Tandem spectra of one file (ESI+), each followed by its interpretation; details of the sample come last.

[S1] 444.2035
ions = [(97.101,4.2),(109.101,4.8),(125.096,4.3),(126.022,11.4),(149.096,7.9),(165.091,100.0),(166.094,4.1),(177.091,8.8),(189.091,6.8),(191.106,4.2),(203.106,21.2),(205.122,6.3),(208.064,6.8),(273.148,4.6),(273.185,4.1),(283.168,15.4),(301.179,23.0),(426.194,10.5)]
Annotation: Best ion formula, uncertain: C21H34NO7S+. This ion alone may not settle the call. (p = 0.74). RT 3.9 min.
Fragment ions: 97.101: C7H13+ | 109.101: C8H13+ | 125.096: C8H13O+ | 126.022: C2H8NO3S+ | 149.096: C10H13O+ | 165.091: C10H13O2+ | 177.091: C11H13O2+ | 189.091: C12H13O2+ | 191.106: C12H15O2+ | 203.106: C13H15O2+ | 205.122: C13H17O2+ | 208.064: C7H14NO4S+ | 273.148: C17H21O3+ (C4H13NO4S lost) | 273.185: C18H25O2+ (C3H9NO5S lost) | 283.168: C19H23O2+ (C2H11NO5S lost) | 301.179: C19H25O3+ (C2H9NO4S lost) | 426.194: C21H32NO6S+ (H2O lost)

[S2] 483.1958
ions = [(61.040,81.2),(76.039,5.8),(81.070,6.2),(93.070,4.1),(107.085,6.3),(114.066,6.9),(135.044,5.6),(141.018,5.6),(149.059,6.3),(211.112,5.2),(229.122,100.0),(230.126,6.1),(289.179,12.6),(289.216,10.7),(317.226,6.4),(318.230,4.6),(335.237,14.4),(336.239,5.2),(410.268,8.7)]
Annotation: Fragments with one fitting formula: 114.066 C4H8N3O+, 107.085 C8H11+, 81.070 C6H9+, 76.039 C2H6NO2+. RT 3.9 min.

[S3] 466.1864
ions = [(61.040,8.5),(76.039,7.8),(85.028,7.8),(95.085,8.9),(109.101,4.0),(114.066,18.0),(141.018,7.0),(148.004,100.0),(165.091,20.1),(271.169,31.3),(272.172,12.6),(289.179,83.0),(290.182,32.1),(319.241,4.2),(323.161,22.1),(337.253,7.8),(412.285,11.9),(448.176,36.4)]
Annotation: Best ion formula, uncertain: C21H33NNaO7S+. (p = 0.80). RT 3.9 min.
Fragment ions: 76.039: C2H6NO2+ | 85.028: C4H5O2+ | 95.085: C7H11+ | 109.101: C8H13+ | 141.018: C6H5O4+ | 148.004: C2H7NNaO3S+ | 165.091: C10H13O2+ | 289.179: C18H25O3+ (C3H8NNaO4S lost) | 448.176: C21H31NNaO6S+ (H2O lost)

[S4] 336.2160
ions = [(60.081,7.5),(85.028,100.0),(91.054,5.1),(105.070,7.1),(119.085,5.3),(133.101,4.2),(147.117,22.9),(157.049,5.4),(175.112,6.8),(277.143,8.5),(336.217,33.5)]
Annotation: Best ion formula, uncertain: C17H31NNaO4+. Class: Fatty Acyls. This ion alone may not settle the call. (p = 0.88). RT 4.0 min.
Fragment ions: 60.081: C3H10N+ | 85.028: C4H5O2+ | 91.054: C7H7+ | 105.070: C8H9+ | 119.085: C9H11+ | 133.101: C10H13+ | 147.117: C11H15+ (C6H16NNaO4 lost) | 157.049: C7H9O4+ (C10H22NNa lost) | 175.112: C12H15O+ (C5H16NNaO3 lost) | 336.217: C17H31NNaO4+ precursor

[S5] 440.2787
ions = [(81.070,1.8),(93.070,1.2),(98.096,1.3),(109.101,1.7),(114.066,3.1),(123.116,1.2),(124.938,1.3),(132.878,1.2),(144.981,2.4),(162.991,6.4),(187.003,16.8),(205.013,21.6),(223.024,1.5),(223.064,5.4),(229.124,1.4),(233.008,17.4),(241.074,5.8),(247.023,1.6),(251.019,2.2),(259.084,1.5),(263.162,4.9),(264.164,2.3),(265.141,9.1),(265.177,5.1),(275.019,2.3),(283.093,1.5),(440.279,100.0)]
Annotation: Fragments with one fitting formula: 109.101 C8H13+, 98.096 C6H12N+, 93.070 C7H9+, 81.070 C6H9+. RT 4.0 min.

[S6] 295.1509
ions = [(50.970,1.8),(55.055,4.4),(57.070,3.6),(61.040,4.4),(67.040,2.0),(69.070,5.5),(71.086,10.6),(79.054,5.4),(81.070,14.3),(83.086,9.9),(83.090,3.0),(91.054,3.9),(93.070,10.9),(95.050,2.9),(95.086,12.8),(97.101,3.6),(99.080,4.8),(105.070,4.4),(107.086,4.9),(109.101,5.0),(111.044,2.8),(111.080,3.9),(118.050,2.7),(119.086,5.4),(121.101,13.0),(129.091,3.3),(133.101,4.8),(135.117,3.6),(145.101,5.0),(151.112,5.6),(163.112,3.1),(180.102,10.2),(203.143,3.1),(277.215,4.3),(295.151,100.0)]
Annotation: C14H24NaO5+; most likely C14H24O5 as [M+Na]+. No structure assigned. This ion alone may not settle the call. (p = 0.82). RT 4.0 min.
Fragment ions: 55.055: C4H7+ | 57.070: C4H9+ | 69.070: C5H9+ | 71.086: C5H11+ | 79.054: C6H7+ | 81.070: C6H9+ | 83.086: C6H11+ | 91.054: C7H7+ | 93.070: C7H9+ | 95.050: C6H7O+ | 95.086: C7H11+ | 97.101: C7H13+ (C7H11NaO5 lost) | 99.080: C6H11O+ (C8H13NaO4 lost) | 105.070: C8H9+ (C6H15NaO5 lost) | 107.086: C8H11+ (C6H13NaO5 lost) | 109.101: C8H13+ (C6H11NaO5 lost) | 111.044: C6H7O2+ (C8H17NaO3 lost) | 111.080: C7H11O+ (C7H13NaO4 lost) | 119.086: C9H11+ (C5H13NaO5 lost) | 121.101: C9H13+ (C5H11NaO5 lost) | 129.091: C7H13O2+ (C7H11NaO3 lost) | 133.101: C10H13+ (C4H11NaO5 lost) | 135.117: C10H15+ (C4H9NaO5 lost) | 145.101: C11H13+ (C3H11NaO5 lost) | 151.112: C10H15O+ (C4H9NaO4 lost) | 163.112: C11H15O+ (C3H9NaO4 lost) | 203.143: C14H19O+ (H5NaO4 lost) | 295.151: C14H24NaO5+ precursor

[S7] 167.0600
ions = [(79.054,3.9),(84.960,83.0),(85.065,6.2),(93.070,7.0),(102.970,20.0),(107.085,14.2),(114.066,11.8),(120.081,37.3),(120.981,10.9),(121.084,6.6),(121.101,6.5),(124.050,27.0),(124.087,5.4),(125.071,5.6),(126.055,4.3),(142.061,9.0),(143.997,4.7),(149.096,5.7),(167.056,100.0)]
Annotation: Fragments with one fitting formula: 85.065 C5H9O+. RT 4.0 min.

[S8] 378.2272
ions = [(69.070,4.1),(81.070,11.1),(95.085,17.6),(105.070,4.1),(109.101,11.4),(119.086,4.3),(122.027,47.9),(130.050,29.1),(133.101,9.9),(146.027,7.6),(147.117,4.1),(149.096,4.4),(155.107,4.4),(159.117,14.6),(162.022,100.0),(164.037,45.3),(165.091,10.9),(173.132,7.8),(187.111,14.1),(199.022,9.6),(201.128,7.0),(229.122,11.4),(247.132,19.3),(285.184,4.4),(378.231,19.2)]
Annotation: Composition C21H32NO5+; not identified further. This scan alone may not settle the call. Some main peaks are unassigned, so the spectrum may be mixed. RT 4.1 min.

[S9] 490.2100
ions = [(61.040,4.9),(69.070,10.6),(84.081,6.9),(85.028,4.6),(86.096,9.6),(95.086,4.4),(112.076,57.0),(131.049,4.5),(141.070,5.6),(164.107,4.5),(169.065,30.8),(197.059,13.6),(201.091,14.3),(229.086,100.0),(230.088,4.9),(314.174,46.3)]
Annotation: C25H32NO9+; most likely C25H31NO9 as [M+H]+. No structure assigned. Class: Organooxygen compounds. (p = 0.88). RT 4.1 min.
Fragment ions: 69.070: C5H9+ | 84.081: C5H10N+ | 85.028: C4H5O2+ | 86.096: C5H12N+ | 95.086: C7H11+ | 112.076: C6H10NO+ | 131.049: C9H7O+ | 141.070: C11H9+ | 164.107: C10H14NO+ | 169.065: C12H9O+ | 197.059: C13H9O2+ | 201.091: C13H13O2+ | 229.086: C14H13O3+ | 314.174: C19H24NO3+ (C6H8O6 lost)
Chance of each structure for C25H31NO9 [M+H]+: COc1cc(C=CC=CC=CC(=O)N2CCCCC2)ccc1OC1OC(C(=O)O)C(O)C(O)C1O (in silico): 0.15 | none of these: 0.85

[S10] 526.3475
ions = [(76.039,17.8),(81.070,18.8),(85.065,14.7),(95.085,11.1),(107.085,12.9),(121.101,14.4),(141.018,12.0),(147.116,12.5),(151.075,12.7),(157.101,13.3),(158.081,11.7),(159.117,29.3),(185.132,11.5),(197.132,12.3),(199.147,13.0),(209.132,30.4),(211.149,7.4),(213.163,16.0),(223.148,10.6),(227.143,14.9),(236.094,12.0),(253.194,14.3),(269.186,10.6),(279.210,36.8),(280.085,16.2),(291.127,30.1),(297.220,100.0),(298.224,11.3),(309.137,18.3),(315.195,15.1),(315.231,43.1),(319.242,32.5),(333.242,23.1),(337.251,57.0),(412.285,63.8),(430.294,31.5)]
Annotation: Best ion formula, uncertain: C27H48N3O7+. (p = 0.51). RT 4.1 min.
Fragment ions: 76.039: C2H6NO2+ | 81.070: C6H9+ | 85.065: C5H9O+ | 95.085: C7H11+ | 107.085: C8H11+ | 121.101: C9H13+ | 141.018: C6H5O4+ | 147.116: C11H15+ | 151.075: C9H11O2+ | 157.101: C12H13+ | 158.081: C7H12NO3+ | 159.117: C12H15+ | 185.132: C14H17+ | 197.132: C15H17+ | 199.147: C15H19+ | 209.132: C16H17+ | 211.149: C16H19+ | 213.163: C16H21+ | 223.148: C17H19+ | 227.143: C16H19O+ | 236.094: C15H12N2O+• | 253.194: C19H25+ | 269.186: C14H25N2O3+ | 279.210: C21H27+ | 315.231: C21H31O2+ | 319.242: C24H31+ | 333.242: C21H33O3+ (C6H15N3O4 lost) | 337.251: C24H33O+ (C3H15N3O6 lost) | 412.285: C26H38NO3+ (CH10N2O4 lost) | 430.294: C26H40NO4+ (CH8N2O3 lost)

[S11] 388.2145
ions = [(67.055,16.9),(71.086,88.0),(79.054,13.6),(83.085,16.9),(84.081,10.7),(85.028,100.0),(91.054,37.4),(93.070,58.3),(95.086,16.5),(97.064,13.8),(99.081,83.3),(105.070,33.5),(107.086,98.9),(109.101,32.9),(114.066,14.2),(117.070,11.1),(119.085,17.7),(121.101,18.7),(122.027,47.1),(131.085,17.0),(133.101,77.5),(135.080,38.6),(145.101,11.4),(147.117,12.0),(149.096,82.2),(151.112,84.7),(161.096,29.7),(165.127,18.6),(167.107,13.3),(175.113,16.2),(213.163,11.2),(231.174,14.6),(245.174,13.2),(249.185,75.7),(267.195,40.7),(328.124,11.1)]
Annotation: Best ion formula, uncertain: C19H34NO5S+. (p = 0.59). RT 4.1 min.
Fragment ions: 67.055: C5H7+ | 71.086: C5H11+ | 79.054: C6H7+ | 83.085: C6H11+ | 84.081: C5H10N+ | 85.028: C4H5O2+ | 91.054: C7H7+ | 93.070: C7H9+ | 95.086: C7H11+ | 97.064: C6H9O+ | 99.081: C6H11O+ | 105.070: C8H9+ | 107.086: C8H11+ | 109.101: C8H13+ | 117.070: C9H9+ | 119.085: C9H11+ | 121.101: C9H13+ | 122.027: C3H8NO2S+ | 131.085: C10H11+ | 133.101: C10H13+ | 135.080: C9H11O+ | 145.101: C11H13+ | 147.117: C11H15+ | 149.096: C10H13O+ | 151.112: C10H15O+ | 161.096: C11H13O+ | 165.127: C11H17O+ | 167.107: C10H15O2+ | 213.163: C16H21+ (C3H13NO5S lost) | 231.174: C16H23O+ (C3H11NO4S lost) | 245.174: C13H25O4+ (C6H9NOS lost) | 249.185: C16H25O2+ (C3H9NO3S lost) | 267.195: C16H27O3+ (C3H7NO2S lost)

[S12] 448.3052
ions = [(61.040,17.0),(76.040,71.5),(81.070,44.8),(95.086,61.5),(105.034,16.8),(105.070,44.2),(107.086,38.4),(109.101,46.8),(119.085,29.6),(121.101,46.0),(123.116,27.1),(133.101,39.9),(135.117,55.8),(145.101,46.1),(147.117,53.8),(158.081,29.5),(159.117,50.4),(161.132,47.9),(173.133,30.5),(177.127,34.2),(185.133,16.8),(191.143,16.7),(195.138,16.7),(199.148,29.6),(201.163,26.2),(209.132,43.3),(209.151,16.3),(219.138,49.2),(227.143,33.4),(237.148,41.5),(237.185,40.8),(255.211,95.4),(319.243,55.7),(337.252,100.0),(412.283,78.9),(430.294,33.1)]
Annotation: Composition C26H42NO5+; not identified further. Class: Steroids and steroid derivatives. This scan alone may not settle the call. (p = 0.96). RT 4.2 min.
Fragment ions: 76.040: C2H6NO2+ | 81.070: C6H9+ | 95.086: C7H11+ | 105.034: C7H5O+ | 105.070: C8H9+ | 107.086: C8H11+ | 109.101: C8H13+ | 119.085: C9H11+ | 121.101: C9H13+ | 123.116: C9H15+ | 133.101: C10H13+ | 135.117: C10H15+ | 145.101: C11H13+ | 147.117: C11H15+ | 158.081: C7H12NO3+ | 159.117: C12H15+ | 161.132: C12H17+ | 173.133: C13H17+ | 177.127: C12H17O+ | 185.133: C14H17+ | 191.143: C13H19O+ | 195.138: C12H19O2+ | 199.148: C15H19+ | 201.163: C15H21+ | 209.132: C16H17+ | 219.138: C14H19O2+ | 227.143: C16H19O+ | 237.148: C14H21O3+ | 237.185: C15H25O2+ | 255.211: C19H27+ (C7H15NO5 lost) | 319.243: C24H31+ (C2H11NO5 lost) | 337.252: C24H33O+ (C2H9NO4 lost) | 412.283: C26H38NO3+ (2 H2O lost) | 430.294: C26H40NO4+ (H2O lost)

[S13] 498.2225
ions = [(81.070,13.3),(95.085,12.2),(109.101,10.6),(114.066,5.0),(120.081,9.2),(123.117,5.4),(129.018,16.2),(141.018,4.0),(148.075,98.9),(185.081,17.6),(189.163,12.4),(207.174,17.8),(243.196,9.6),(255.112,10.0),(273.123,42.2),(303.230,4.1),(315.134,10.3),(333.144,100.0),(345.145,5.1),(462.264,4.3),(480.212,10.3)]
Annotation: C26H32N3O7+; most likely C26H31N3O7 as [M+H]+. No structure assigned. (p = 0.77). RT 4.2 min.
Fragment ions: 81.070: C6H9+ | 95.085: C7H11+ | 109.101: C8H13+ | 114.066: C4H8N3O+ | 120.081: C8H10N+ | 123.117: C9H15+ | 129.018: C5H5O4+ | 141.018: C6H5O4+ | 148.075: C9H10NO+ | 185.081: C9H13O4+ | 189.163: C14H21+ | 207.174: C14H23O+ | 255.112: C15H15N2O2+ | 273.123: C15H17N2O3+ | 315.134: C17H19N2O4+ (C9H13NO3 lost) | 333.144: C17H21N2O5+ (C9H11NO2 lost) | 345.145: C18H21N2O5+ (C8H11NO2 lost) | 480.212: C26H30N3O6+ (H2O lost)

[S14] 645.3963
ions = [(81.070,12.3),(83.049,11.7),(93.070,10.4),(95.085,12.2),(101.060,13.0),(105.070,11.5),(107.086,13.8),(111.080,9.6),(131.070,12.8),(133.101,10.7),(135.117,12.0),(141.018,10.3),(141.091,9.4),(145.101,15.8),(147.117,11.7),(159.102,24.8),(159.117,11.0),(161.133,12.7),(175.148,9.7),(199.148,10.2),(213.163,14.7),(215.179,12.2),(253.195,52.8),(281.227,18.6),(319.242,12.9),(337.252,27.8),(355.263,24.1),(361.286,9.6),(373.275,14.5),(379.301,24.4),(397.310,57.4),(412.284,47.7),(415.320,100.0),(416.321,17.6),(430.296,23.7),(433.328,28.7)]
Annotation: C32H57N2O11+; most likely C32H53NO11 as [M+NH4]+. No structure assigned. Class: Steroids and steroid derivatives. This scan alone may not settle the call. (p = 0.78). RT 4.2 min.
Fragment ions: 81.070: C6H9+ | 83.049: C5H7O+ | 93.070: C7H9+ | 95.085: C7H11+ | 101.060: C5H9O2+ | 105.070: C8H9+ | 107.086: C8H11+ | 111.080: C7H11O+ | 131.070: C6H11O3+ | 133.101: C10H13+ | 135.117: C10H15+ | 141.018: C6H5O4+ | 141.091: C8H13O2+ | 145.101: C11H13+ | 147.117: C11H15+ | 159.102: C8H15O3+ | 159.117: C12H15+ | 161.133: C12H17+ | 175.148: C13H19+ | 199.148: C15H19+ | 213.163: C16H21+ | 215.179: C16H23+ | 253.195: C19H25+ | 281.227: C21H29+ | 319.242: C24H31+ | 337.252: C24H33O+ | 361.286: C22H37N2O2+ | 373.275: C24H37O3+ | 415.320: C27H43O3+ | 433.328: C22H45N2O6+

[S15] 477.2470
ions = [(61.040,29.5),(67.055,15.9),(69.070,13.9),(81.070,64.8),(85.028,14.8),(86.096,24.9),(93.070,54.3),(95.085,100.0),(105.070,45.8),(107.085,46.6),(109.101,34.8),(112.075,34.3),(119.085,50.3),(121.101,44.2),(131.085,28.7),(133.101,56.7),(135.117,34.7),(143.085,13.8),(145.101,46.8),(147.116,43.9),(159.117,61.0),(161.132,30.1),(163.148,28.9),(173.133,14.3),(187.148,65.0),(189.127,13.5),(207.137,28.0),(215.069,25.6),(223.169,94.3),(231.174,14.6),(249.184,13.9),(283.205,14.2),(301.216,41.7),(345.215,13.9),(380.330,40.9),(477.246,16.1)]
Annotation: Losses from the precursor: C6H8O6 to 301.216. Fragments with one fitting formula: 173.133 C13H17+, 163.148 C12H19+, 161.132 C12H17+, 159.117 C12H15+, 147.116 C11H15+, 145.101 C11H13+, 143.085 C11H11+, 135.117 C10H15+, 133.101 C10H13+, 131.085 C10H11+, 121.101 C9H13+, 119.085 C9H11+, 109.101 C8H13+, 107.085 C8H11+, 105.070 C8H9+, 95.085 C7H11+, 93.070 C7H9+, 86.096 C5H12N+, 85.028 C4H5O2+, 81.070 C6H9+, 69.070 C5H9+, 67.055 C5H7+. Possible markers: 86.096 (leucine or isoleucine immonium). RT 4.2 min.

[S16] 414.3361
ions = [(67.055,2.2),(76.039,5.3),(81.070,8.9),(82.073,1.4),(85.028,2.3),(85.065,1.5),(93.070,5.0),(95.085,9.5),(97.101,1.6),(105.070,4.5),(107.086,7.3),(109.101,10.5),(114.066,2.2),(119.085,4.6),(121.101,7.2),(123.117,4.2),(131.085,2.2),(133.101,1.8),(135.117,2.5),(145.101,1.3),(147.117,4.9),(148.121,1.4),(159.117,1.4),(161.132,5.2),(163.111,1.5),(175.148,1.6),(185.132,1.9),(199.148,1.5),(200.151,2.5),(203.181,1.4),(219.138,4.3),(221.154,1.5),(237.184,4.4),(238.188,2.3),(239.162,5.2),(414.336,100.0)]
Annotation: C27H44NO2+; most likely C27H43NO2 as [M+H]+. No structure assigned. (p = 0.79). RT 4.2 min.
Fragment ions: 67.055: C5H7+ | 76.039: C2H6NO2+ | 81.070: C6H9+ | 85.028: C4H5O2+ | 85.065: C5H9O+ | 93.070: C7H9+ | 95.085: C7H11+ | 97.101: C7H13+ | 105.070: C8H9+ | 107.086: C8H11+ | 109.101: C8H13+ | 119.085: C9H11+ | 121.101: C9H13+ | 123.117: C9H15+ | 131.085: C10H11+ | 133.101: C10H13+ | 135.117: C10H15+ | 145.101: C11H13+ | 147.117: C11H15+ | 159.117: C12H15+ | 161.132: C12H17+ | 163.111: C11H15O+ | 175.148: C13H19+ | 185.132: C14H17+ | 199.148: C15H19+ | 219.138: C14H19O2+ (C13H25N lost) | 221.154: C14H21O2+ (C13H23N lost) | 237.184: C15H25O2+ (C12H19N lost) | 414.336: C27H44NO2+ precursor

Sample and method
Sample origin: Homo sapiens
Mass spectrometer: Q Exactive
Preparation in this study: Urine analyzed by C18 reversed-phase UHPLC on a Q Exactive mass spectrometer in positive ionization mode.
Sample: method: C18 RP-UHPLC positive mode, Q Exactive; material: urine; clinical group: type 1 diabetes
Study: SEED Grants - - Urine
